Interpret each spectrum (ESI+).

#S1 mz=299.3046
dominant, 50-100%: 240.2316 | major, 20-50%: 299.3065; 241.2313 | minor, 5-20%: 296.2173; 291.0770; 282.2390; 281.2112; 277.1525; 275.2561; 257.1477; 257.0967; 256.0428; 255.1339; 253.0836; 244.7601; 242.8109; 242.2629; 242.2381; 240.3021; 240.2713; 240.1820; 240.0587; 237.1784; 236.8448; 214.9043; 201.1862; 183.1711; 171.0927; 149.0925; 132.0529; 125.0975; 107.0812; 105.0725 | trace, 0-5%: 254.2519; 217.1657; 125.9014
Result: Ion C18H39N2O+, likely [M+H]+ of C18H38N2O; structure open. Retention time: 4.9 min.
Fragment ions: 240.2316 C15H30NO+ (C3H9N lost) | 299.3065 C18H39N2O+ precursor
Candidates for C18H38N2O [M+H]+, with the chance of each: N-[3-(propylamino)propyl]dodecanamide, CCCCCCCCCCCC(=O)NCCCNCCC (0.15) | not listed (0.85)

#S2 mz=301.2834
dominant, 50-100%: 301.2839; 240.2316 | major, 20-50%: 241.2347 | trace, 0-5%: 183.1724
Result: Likely lauramidopropyl dimethylamine oxide, CCCCCCCCCCCC(=O)NCCC[N+](C)(C)[O-] or a close isomer (C17H36N2O2, [M+H]+). Retention time: 5.0 min.
Fragment ions: 240.2316 C15H30NO+ (C2H7NO lost) | 301.2839 C17H37N2O2+ precursor
Candidates for C17H36N2O2 [M+H]+, with the chance of each: lauramidopropyl dimethylamine oxide, CCCCCCCCCCCC(=O)NCCC[N+](C)(C)[O-] (0.76) | not listed (0.24)

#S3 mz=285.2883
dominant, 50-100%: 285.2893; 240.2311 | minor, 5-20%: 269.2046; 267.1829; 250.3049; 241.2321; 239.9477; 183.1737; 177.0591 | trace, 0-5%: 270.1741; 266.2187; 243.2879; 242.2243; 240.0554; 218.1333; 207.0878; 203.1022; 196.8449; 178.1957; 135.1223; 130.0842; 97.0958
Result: Best ion formula, uncertain: C17H37N2O+. This scan alone may not settle the call. Retention time: 5.0 min.
Fragment ions: 183.1737 C12H23O+ | 240.2311 C15H30NO+ (C2H7N lost) | 285.2893 C17H37N2O+ precursor
Candidates for C17H36N2O [M+H]+, with the chance of each: N-[2-(dimethylamino)ethyl]tridecanamide, CCCCCCCCCCCCC(=O)NCCN(C)C (0.12) | N-[3-(Dimethylamino)propyl]dodecanamide, CCCCCCCCCCCC(=O)NCCCN(C)C (0.09) | not listed (0.79)

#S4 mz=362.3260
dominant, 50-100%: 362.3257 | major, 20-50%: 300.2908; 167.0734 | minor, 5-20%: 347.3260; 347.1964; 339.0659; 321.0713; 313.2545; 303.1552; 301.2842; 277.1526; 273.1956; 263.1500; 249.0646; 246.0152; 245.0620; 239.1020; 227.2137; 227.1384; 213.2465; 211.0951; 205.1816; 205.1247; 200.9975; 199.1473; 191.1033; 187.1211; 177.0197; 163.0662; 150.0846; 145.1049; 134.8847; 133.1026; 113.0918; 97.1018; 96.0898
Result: Best ion formula, uncertain: C20H44NO4+. This scan alone may not settle the call. Some main peaks are unassigned, so the spectrum may be mixed. Retention time: 5.1 min.

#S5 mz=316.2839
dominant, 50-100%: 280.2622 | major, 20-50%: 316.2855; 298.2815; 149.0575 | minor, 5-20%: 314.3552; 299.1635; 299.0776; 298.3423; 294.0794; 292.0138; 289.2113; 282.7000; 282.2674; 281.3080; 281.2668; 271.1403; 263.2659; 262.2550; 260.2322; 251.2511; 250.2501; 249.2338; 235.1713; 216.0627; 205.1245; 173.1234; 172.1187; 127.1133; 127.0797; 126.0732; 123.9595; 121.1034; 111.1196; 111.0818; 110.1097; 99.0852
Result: Best ion formula, uncertain: C18H38NO3+. Some main peaks are unassigned, so the spectrum may be mixed. Retention time: 5.1 min.

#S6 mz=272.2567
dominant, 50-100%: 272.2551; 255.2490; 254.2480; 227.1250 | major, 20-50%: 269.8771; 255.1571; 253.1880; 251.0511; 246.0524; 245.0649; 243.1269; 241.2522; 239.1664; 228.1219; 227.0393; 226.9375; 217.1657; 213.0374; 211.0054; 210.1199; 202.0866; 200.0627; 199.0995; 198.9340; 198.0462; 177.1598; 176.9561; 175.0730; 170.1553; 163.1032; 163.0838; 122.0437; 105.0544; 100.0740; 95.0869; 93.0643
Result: No confident match or formula. Retention time: 5.1 min.

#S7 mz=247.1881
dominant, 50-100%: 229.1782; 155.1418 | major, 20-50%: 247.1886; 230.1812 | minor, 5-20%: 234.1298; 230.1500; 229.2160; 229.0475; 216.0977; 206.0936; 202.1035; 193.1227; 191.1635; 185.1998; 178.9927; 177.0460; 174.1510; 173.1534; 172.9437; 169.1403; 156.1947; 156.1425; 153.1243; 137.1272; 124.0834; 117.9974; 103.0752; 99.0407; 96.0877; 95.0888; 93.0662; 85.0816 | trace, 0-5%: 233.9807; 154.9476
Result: A weak lead: MG 10:0, C13H26O4, [M+H]+. This scan alone may not settle the call. Retention time: 5.1 min.
Fragment ions: 103.0752 C5H11O2+ | 155.1418 C10H19O+ (C3H8O3 lost) | 173.1534 C10H21O2+ (C3H6O2 lost) | 191.1635 C10H23O3+ (C3H4O lost) | 229.1782 C13H25O3+ (H2O lost) | 247.1886 C13H27O4+ precursor

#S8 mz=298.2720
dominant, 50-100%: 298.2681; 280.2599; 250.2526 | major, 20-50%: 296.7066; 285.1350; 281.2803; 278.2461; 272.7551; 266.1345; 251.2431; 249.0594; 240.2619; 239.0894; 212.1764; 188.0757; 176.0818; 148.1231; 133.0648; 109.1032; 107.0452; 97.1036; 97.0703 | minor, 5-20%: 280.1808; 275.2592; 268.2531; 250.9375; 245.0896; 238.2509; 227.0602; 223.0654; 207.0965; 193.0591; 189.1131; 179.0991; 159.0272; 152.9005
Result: Neutral losses: C2H4O2 to 238.2509. Retention time: 5.1 min.

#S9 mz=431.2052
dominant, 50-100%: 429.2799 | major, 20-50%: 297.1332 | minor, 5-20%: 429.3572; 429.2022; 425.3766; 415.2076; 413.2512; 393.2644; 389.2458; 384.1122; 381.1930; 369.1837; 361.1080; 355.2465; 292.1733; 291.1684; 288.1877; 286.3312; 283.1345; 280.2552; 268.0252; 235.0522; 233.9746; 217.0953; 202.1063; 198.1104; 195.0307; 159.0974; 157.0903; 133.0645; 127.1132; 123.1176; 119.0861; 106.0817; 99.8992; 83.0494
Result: Best ion formula, uncertain: C24H31O7+. This scan alone may not settle the call. Some main peaks are unassigned, so the spectrum may be mixed. Retention time: 5.1 min.

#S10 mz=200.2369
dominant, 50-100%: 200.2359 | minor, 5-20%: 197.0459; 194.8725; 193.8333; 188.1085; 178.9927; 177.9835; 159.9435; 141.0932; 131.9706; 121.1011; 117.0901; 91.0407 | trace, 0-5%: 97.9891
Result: Best ion formula, uncertain: C13H30N+. Retention time: 5.2 min.

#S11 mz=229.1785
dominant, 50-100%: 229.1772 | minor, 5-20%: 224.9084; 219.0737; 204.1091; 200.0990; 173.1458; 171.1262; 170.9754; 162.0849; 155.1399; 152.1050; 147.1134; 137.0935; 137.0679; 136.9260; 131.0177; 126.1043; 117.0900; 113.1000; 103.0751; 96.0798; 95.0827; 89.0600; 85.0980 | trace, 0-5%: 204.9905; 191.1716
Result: Best ion formula, uncertain: C13H25O3+. This scan alone may not settle the call. Retention time: 5.2 min.

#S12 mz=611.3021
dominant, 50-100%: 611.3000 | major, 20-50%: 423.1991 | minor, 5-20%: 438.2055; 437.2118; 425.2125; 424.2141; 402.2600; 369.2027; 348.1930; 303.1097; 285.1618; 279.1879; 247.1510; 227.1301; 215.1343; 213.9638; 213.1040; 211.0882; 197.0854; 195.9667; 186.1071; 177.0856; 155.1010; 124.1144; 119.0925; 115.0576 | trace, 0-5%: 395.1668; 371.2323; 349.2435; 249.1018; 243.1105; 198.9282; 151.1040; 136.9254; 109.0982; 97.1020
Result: Composition C29H48NaO12+; not identified further. This ion alone may not settle the call. Retention time: 5.2 min.

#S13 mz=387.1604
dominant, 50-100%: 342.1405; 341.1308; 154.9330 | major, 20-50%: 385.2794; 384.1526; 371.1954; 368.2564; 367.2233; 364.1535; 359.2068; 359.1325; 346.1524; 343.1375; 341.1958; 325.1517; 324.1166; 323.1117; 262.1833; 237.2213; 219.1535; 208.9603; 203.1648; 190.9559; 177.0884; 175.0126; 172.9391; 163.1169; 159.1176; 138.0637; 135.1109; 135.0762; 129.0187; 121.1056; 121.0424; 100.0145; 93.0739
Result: Neutral losses: CH3NO to 342.1405. By mass alone: 129.0187 C5H5O4+. Retention time: 5.3 min.

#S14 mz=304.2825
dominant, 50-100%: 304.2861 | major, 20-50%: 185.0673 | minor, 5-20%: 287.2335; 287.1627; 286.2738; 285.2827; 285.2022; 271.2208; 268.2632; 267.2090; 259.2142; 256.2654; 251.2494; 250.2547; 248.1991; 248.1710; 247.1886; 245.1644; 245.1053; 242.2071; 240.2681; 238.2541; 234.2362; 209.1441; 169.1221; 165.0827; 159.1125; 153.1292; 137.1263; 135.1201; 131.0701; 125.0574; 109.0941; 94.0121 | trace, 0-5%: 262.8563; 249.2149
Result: Best ion formula, uncertain: C17H38NO3+. This scan alone may not settle the call. Some main peaks are unassigned, so the spectrum may be mixed. Retention time: 5.3 min.

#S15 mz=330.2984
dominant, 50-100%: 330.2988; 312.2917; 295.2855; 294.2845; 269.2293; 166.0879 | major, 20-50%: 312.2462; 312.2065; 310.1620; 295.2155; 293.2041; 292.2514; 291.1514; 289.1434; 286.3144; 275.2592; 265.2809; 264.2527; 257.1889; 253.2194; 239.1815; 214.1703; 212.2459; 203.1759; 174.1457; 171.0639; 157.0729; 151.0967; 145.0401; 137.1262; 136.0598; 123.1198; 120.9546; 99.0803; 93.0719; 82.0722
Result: Best ion formula, uncertain: C19H40NO3+. Some main peaks are unassigned, so the spectrum may be mixed. Retention time: 5.3 min.

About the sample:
Source: Homo sapiens
Instrument: maXis
Preparation in this study: Moist swabs (50% ethanol) extracted in ethanol-water 1:1; reverse phase C18 LC, positive electrospray on a maXis Impact HD QTOF; amitriptyline as internal standard.
Method: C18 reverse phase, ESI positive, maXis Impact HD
Extract: ethanol-water (1:1)
Clinical group: healthy
Material: skin swab, ring finger
Dataset: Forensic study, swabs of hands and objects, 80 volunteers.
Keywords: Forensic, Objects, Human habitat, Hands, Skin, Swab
